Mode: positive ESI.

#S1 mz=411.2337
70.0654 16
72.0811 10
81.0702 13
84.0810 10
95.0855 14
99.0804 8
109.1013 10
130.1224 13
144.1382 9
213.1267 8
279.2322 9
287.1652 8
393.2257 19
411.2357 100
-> Low-mass fragments fit 109.1013 C8H13+, 95.0855 C7H11+, 84.0810 C5H10N+, 81.0702 C6H9+, 72.0811 C4H10N+, 70.0654 C4H8N+. Often a marker: 84.0810 (lysine or pipecolate immonium), 70.0654 (proline immonium); isomers are possible. Eluted at 199 s.

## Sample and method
Source: Mus musculus
MS platform: Q Exactive
Study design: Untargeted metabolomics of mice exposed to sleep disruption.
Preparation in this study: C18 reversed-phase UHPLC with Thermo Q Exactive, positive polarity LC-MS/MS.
Treatment: sleep disruption (group not specified)
Strain: C57BL/6N
Method: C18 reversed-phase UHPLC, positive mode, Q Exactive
Project: ONR MouseStudy
Tags: Sleep disruption
